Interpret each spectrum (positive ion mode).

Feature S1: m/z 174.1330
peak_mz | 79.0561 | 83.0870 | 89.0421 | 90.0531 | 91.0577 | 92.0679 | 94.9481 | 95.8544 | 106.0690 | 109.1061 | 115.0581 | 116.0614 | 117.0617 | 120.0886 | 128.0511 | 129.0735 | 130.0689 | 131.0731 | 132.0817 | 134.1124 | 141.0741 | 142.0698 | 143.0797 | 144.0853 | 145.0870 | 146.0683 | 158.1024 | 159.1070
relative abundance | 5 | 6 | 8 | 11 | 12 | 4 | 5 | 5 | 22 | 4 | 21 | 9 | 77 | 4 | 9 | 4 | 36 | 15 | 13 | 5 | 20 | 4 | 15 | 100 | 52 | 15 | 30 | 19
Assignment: Neutral losses: C3H9N to 115.0581, C5H8 to 106.0690. No confident formula. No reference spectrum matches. Retention 4.0 min.

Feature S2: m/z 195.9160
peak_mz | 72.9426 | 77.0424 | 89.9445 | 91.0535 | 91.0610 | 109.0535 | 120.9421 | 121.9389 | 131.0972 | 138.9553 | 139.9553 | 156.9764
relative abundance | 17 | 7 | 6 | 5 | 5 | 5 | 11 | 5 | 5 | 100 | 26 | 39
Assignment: Reads as inorganic or metal-containing ion. Retention 3.9 min.

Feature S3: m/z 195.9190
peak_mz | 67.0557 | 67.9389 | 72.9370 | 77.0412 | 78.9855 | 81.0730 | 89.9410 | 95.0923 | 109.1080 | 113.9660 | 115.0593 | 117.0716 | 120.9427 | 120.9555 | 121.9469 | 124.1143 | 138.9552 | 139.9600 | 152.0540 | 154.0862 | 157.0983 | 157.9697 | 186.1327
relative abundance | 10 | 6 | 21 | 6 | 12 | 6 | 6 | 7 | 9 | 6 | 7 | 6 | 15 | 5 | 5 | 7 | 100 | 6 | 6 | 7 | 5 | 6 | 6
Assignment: Reads as inorganic or metal-containing ion. A better scan would help confirm this. Retention 3.8 min.

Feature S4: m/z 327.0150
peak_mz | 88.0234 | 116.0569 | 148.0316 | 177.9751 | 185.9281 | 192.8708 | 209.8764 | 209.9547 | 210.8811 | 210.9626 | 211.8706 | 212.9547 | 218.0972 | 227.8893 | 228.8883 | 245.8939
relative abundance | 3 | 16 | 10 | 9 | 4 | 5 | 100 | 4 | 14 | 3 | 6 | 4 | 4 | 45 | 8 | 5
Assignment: Reads as inorganic or metal-containing ion. Retention 4.2 min.

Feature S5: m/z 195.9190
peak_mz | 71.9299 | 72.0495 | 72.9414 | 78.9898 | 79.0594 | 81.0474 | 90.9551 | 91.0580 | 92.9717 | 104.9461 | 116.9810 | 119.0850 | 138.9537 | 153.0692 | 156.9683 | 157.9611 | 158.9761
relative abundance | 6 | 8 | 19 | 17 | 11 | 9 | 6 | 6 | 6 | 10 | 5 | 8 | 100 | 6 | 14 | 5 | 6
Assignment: Reads as inorganic or metal-containing ion. Retention 3.9 min.

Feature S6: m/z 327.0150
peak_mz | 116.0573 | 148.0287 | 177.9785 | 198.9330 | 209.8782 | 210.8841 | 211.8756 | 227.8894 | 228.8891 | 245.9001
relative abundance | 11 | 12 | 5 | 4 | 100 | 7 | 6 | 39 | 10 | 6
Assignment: Reads as inorganic or metal-containing ion. Retention 4.2 min.

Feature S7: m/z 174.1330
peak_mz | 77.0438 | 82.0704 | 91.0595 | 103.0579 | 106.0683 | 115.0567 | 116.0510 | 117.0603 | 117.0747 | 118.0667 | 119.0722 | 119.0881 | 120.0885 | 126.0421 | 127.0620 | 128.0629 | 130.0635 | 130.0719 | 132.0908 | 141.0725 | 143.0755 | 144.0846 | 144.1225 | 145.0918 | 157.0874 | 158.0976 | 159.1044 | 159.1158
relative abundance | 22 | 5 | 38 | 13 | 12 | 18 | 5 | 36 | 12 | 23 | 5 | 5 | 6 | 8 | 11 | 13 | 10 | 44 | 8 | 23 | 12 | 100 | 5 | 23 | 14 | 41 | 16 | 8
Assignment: No confident formula. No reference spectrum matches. Retention 4.3 min.

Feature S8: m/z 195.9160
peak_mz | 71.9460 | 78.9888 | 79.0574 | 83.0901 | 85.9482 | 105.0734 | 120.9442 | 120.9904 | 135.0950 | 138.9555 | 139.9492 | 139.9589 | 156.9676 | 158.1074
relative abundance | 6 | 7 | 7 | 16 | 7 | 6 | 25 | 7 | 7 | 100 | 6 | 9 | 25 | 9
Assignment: Reads as inorganic or metal-containing ion. Retention 4.1 min.

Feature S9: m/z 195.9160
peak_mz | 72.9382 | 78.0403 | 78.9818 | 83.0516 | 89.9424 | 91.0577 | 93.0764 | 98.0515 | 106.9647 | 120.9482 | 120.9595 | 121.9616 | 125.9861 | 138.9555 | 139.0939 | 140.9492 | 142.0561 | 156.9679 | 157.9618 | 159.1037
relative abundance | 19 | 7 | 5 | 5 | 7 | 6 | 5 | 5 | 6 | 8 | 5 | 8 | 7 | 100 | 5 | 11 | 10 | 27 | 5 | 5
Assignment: Reads as inorganic or metal-containing ion. Retention 3.9 min.

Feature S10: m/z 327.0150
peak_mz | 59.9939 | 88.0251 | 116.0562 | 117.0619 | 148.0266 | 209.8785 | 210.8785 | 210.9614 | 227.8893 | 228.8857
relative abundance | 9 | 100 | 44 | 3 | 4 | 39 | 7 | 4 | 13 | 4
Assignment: Reads as inorganic or metal-containing ion. A better scan would help confirm this. Retention 4.2 min.

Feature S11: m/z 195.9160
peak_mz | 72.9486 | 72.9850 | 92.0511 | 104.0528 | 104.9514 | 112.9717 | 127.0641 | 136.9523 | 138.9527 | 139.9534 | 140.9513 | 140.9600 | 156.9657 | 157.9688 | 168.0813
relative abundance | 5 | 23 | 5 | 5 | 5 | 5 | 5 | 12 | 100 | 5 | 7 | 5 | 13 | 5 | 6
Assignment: Reads as inorganic or metal-containing ion. Retention 3.9 min.

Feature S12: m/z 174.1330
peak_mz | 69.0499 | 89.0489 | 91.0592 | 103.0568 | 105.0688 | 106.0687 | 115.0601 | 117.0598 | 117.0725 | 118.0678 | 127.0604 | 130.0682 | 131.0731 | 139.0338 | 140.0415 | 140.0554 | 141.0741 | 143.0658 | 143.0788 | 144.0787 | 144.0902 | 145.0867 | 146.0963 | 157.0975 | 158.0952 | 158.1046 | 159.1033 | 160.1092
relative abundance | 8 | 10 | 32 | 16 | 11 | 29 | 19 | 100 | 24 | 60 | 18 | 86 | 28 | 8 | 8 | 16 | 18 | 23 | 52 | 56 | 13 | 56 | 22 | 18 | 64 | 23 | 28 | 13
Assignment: Neutral losses: C5H8 to 106.0687. No confident formula. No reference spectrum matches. Retention 4.0 min.

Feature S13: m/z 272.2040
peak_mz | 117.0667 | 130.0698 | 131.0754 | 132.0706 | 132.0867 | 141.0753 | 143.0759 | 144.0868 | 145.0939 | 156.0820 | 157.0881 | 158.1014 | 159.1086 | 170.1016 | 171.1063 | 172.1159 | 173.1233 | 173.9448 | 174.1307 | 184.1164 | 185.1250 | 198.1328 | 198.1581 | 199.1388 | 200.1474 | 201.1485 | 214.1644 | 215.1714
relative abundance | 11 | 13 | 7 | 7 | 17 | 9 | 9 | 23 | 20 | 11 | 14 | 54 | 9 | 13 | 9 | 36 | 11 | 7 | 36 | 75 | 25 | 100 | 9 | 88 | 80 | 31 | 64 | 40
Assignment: Low-mass fragments fit 156.0820 C11H10N+. No confident formula. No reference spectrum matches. Retention 4.2 min.

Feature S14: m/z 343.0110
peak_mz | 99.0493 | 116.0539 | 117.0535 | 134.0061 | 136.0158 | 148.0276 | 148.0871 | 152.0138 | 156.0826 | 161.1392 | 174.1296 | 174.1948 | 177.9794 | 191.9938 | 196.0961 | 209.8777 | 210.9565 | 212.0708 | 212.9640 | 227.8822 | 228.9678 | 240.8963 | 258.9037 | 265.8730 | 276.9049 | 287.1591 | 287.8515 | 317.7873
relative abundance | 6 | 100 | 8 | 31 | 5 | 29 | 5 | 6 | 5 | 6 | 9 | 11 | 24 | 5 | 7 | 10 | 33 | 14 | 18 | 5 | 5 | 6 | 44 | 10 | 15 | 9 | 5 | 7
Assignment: Ion formula probably C11H12N4O3PS2+. Retention 4.0 min.

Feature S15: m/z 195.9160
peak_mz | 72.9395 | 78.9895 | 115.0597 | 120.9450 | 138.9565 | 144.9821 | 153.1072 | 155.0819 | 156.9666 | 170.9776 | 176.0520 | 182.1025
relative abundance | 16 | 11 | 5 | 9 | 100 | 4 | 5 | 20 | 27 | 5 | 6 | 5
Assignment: Reads as inorganic or metal-containing ion. Retention 4.1 min.

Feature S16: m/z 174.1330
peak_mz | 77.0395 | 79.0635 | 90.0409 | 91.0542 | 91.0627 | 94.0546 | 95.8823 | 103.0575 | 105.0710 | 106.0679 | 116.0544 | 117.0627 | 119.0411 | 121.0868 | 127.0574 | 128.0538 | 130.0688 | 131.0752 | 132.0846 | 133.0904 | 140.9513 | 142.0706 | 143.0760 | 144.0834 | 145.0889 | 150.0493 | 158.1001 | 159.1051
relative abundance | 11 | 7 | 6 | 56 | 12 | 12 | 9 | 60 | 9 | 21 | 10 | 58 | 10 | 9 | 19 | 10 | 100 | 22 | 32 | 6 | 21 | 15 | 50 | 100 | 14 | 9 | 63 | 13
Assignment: Neutral losses: C3H6 to 132.0846. No confident formula. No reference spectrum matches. Retention 4.3 min.

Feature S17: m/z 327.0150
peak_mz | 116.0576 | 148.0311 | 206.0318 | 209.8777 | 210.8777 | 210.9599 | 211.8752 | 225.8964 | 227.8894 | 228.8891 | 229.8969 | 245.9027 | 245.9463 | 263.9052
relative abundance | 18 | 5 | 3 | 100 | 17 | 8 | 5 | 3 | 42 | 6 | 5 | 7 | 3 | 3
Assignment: Reads as inorganic or metal-containing ion. Retention 4.2 min.

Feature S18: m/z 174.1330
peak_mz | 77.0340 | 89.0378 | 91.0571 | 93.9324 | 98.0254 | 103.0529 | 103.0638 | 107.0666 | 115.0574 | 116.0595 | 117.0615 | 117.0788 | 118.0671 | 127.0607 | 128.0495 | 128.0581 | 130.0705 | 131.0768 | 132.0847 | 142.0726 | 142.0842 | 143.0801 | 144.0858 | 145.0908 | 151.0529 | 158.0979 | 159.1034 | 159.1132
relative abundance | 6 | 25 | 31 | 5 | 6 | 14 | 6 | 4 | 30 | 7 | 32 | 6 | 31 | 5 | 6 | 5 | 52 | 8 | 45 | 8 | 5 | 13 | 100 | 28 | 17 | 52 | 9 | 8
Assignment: Neutral losses: C3H6 to 132.0847. No confident formula. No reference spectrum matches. Retention 4.1 min.

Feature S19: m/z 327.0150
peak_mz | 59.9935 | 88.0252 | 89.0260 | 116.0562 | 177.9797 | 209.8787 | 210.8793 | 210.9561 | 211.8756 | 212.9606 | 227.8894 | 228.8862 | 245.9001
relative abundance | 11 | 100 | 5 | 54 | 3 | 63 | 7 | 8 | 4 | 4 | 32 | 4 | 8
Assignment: Reads as inorganic or metal-containing ion. A better scan would help confirm this. Retention 4.2 min.

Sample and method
Source: Bacillus velezensis
Instrument: Xevo G2 Q-Tof
Preparation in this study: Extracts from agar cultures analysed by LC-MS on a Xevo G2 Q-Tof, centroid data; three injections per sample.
Medium: PDA
Treatment: monoculture (no co-culture partner)
Title: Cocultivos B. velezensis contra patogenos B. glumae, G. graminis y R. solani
